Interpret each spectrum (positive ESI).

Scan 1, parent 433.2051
136.076 ... 6 (C8H10NO+)
146.055 ... 9 (C4H8N3O3+)
153.094 ... 7
159.095 ... 6
169.085 ... 6 (C9H13O3+)
170.056 ... 7 (C6H8N3O3+)
188.070 ... 100 (C11H10NO2+)
189.080 ... 6
192.101 ... 6 (C11H14NO2+)
201.123 ... 6 (C9H17N2O3+)
204.082 ... 8 (C15H10N+)
205.097 ... 78 (C11H13N2O2+)
205.147 ... 7
206.064 ... 5
206.095 ... 17
207.098 ... 8
225.113 ... 6
225.836 ... 7
227.041 ... 7 (C7H7N4O5+)
227.086 ... 6 (C18H11+)
228.080 ... 9 (C17H10N+)
229.113 ... 6 (C5H17N4O6+)
230.127 ... 5 (C13H16N3O+)
233.078 ... 8
233.121 ... 6
237.020 ... 5
241.144 ... 8
253.102 ... 6
259.048 ... 5 (C11H7N4O4+ (C10H22O2 lost))
299.128 ... 5
308.213 ... 7 (C20H26N3+ (CH3NO6 lost))
323.148 ... 7
331.108 ... 6 (C15H15N4O5+ (C6H14O lost))
366.066 ... 7
414.249 ... 8
416.214 ... 5
What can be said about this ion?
Likely formula C21H28N4O6 ([M+H]+, ion C21H29N4O6+). This scan alone may not settle the call. Confidence 0.88. Retention 1.2 min.

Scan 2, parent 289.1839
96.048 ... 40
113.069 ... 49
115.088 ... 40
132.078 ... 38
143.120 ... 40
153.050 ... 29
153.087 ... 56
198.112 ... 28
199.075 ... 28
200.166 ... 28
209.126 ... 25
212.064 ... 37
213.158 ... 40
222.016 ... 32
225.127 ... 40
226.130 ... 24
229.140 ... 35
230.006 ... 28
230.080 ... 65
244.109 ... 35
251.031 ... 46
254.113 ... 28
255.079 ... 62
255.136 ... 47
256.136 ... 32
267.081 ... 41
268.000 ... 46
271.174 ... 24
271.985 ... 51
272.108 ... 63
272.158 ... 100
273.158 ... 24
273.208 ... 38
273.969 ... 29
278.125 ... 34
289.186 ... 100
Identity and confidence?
Precursor loses NH3 to 272.158, H2O to 271.174. Retention 0.8 min.

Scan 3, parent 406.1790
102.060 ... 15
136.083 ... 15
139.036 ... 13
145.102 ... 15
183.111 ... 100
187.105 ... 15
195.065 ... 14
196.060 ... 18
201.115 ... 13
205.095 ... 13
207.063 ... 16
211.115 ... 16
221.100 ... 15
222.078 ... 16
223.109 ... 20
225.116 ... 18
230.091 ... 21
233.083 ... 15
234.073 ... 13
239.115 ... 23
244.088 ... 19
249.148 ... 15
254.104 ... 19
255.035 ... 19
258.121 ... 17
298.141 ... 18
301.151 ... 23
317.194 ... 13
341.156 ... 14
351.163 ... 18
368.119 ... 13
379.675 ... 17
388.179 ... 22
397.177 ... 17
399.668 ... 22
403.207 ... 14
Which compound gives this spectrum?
Ranked ion formulas (unconfirmed): C20H28N3O4S+ (76% of fragment height). Retention 1.8 min.

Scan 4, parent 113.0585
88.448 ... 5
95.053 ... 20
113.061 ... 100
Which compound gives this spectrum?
Composition C6H9O2+; not identified further. This scan alone may not settle the call. Retention 1.2 min.

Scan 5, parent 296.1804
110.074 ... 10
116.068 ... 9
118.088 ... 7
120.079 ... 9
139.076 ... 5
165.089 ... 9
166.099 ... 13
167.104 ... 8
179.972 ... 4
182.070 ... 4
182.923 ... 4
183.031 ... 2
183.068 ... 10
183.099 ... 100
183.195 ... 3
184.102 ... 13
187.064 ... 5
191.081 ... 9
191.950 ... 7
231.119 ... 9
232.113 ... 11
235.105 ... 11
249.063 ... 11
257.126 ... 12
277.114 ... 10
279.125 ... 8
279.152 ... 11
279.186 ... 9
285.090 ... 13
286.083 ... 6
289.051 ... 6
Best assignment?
Precursor loses NH3 to 279.152. By mass alone: 118.088 C5H12NO2+. Retention 1.4 min.

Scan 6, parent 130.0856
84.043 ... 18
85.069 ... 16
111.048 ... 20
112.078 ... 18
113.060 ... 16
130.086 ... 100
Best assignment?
Likely formula C6H11NO2 ([M+H]+, ion C6H12NO2+). Retention 0.9 min.

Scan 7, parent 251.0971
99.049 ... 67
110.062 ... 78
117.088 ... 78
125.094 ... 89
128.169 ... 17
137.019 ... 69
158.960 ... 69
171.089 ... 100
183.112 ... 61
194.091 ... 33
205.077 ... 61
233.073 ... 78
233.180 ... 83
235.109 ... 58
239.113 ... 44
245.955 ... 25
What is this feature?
Composition C10H16N2NaO4+; not identified further. This ion alone may not settle the call. Retention 1.4 min.

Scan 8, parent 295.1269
84.038 ... 6
86.099 ... 6
120.081 ... 33 (C8H10N+ phenylalanine immonium)
120.126 ... 6
124.076 ... 8 (C7H10NO+ (C7H9NO4 lost))
130.051 ... 11 (C5H8NO3+ (piece *C(=O)CCC(N)C(=O)O))
132.101 ... 6 (C6H14NO2+ (C8H5NO3 lost))
135.116 ... 7 (C10H15+ (C4H4N2O5 lost))
136.076 ... 13 (C8H10NO+ (C6H9NO4 lost))
141.063 ... 12
149.003 ... 6
149.060 ... 6 (C9H9O2+ (piece *C(Cc1ccccc1)C(=O)O))
149.136 ... 6
163.110 ... 8 (C6H15N2O3+ (C8H4O2 lost))
166.085 ... 100 (C9H12NO2+ (piece *NC(Cc1ccccc1)C(=O)O))
167.090 ... 15
180.063 ... 6
189.151 ... 6
205.077 ... 7 (C14H9N2+ (H10O5 lost))
215.057 ... 6
220.083 ... 8
223.113 ... 7
230.076 ... 6
232.096 ... 12 (C13H14NO3+ (CH5NO2 lost))
233.105 ... 9
248.096 ... 7
251.252 ... 6
261.078 ... 7
272.147 ... 6
277.116 ... 7 (C14H17N2O4+ (H2O lost))
278.102 ... 10 (C14H16NO5+ (NH3 lost))
278.132 ... 6
279.103 ... 10
279.159 ... 7
279.246 ... 7
295.128 ... 62 (C14H19N2O5+ precursor)
Which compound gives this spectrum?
[M+H]+ of C14H18N2O5, probably Glutamylphenylalanine, NC(CCC(=O)NC(Cc1ccccc1)C(=O)O)C(=O)O. Confidence 0.79. Retention 1.9 min.
Possible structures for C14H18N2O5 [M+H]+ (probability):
  0.79 Glutamylphenylalanine, NC(CCC(=O)NC(Cc1ccccc1)C(=O)O)C(=O)O
  0.21 not listed

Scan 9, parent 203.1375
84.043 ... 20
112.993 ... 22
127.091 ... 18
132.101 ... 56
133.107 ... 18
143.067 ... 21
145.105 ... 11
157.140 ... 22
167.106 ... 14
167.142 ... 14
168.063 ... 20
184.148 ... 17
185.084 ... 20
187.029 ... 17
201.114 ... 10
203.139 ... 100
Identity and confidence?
Ion formula probably C9H19N2O3+. This scan alone may not settle the call. Some main peaks are unassigned, so the spectrum may be mixed. Retention 0.8 min.

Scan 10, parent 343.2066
121.040 ... 6
143.101 ... 7
155.082 ... 11
159.095 ... 6
163.074 ... 7
164.077 ... 6
169.084 ... 7
176.087 ... 7
176.108 ... 8
180.084 ... 8
181.086 ... 43
182.081 ... 15
183.098 ... 100 (C8H16NaO3+ (C8H16O3 lost))
183.222 ... 9
184.069 ... 7
184.096 ... 7
197.074 ... 6
201.103 ... 5
205.167 ... 6
209.152 ... 6
229.158 ... 5
237.103 ... 7
275.038 ... 7
275.081 ... 6
282.121 ... 7
289.169 ... 6
295.098 ... 5
297.127 ... 6
299.097 ... 5
307.190 ... 8
315.104 ... 8
317.101 ... 7
325.202 ... 6 (C16H30NaO5+ (H2O lost))
327.083 ... 5
341.122 ... 5
341.158 ... 8
Best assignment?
Composition C16H32NaO6+; not identified further. This scan alone may not settle the call. Confidence 0.92. Retention 1.5 min.

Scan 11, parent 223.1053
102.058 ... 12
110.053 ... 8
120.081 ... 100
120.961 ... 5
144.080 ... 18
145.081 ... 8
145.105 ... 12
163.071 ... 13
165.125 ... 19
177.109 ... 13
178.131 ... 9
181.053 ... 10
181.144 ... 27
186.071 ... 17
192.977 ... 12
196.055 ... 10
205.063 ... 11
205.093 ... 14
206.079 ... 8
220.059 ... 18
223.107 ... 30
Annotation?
Ion formula probably C11H15N2O3+. This scan alone may not settle the call. Retention 0.9 min.

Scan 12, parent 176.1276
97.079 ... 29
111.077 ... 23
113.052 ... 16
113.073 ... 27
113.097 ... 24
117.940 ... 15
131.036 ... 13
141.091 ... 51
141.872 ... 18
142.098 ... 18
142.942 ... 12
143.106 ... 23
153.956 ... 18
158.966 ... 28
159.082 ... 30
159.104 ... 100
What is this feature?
Ion formula probably C8H18NO3+. Retention 1.6 min.

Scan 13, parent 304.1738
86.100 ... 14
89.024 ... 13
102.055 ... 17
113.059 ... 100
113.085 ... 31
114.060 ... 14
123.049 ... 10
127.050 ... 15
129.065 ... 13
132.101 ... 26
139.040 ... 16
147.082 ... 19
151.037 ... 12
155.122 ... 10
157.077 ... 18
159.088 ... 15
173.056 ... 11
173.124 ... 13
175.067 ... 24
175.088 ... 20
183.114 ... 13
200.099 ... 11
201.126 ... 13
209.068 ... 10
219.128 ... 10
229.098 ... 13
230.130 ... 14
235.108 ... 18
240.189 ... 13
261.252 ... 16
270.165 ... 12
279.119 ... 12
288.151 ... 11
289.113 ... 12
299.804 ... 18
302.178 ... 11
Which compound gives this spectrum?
Composition C14H26NO6+; not identified further. This scan alone may not settle the call. Some main peaks are unassigned, so the spectrum may be mixed. Retention 1.0 min.

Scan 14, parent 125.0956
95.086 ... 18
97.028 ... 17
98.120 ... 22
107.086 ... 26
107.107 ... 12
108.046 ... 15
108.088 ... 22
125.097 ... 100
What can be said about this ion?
Ion formula probably C8H13O+. Retention 1.4 min.

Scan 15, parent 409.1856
115.114 ... 17 (C7H15O+)
130.911 ... 14
132.085 ... 18
148.080 ... 23
159.093 ... 20 (C10H11N2+)
167.073 ... 20
169.097 ... 18 (C8H13N2O2+)
170.070 ... 12 (C10H8N3+)
184.091 ... 16
187.107 ... 36 (C8H15N2O3+)
188.071 ... 100 (C11H10NO2+)
189.074 ... 25
190.075 ... 16
205.097 ... 83 (C11H13N2O2+)
206.067 ... 14
206.098 ... 29
213.134 ... 15 (C9H17N4O2+ (C13H8O2 lost))
220.124 ... 11
222.078 ... 15
223.145 ... 16 (C12H19N2O2+ (C10H6N2O2 lost))
225.106 ... 16
226.067 ... 14
226.097 ... 16 (C13H12N3O+ (C9H13NO3 lost))
233.082 ... 13
239.086 ... 35 (C19H11+ (C3H14N4O4 lost))
249.057 ... 14 (C16H9O3+ (C6H16N4O lost))
251.097 ... 13
252.124 ... 16 (C13H18NO4+ (C9H7N3 lost))
258.094 ... 15 (C18H12NO+ (C4H13N3O3 lost))
272.068 ... 18 (C13H10N3O4+ (C9H15N lost))
281.152 ... 16
293.118 ... 16 (C19H17O3+ (C3H8N4O lost))
303.061 ... 16
303.096 ... 12
340.218 ... 15
345.084 ... 20
What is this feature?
Ion formula probably C22H25N4O4+. This scan alone may not settle the call. Confidence 0.77. Retention 1.2 min.

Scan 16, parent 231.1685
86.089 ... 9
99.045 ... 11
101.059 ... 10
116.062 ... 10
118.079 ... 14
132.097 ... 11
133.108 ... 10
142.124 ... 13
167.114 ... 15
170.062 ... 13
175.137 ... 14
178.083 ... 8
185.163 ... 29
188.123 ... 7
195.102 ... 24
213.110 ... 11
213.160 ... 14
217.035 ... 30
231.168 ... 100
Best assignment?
Ion formula probably C11H23N2O3+. This scan alone may not settle the call. Retention 1.6 min.

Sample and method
Organism: Homo sapiens
Mass spectrometer: maXis
Sample metadata: material: skin swab, upper back; method: reverse phase C18, positive ESI, Maxis Impact II; time: Week 3; clinical group: healthy
Title: Lululemon clothes study
MassIVE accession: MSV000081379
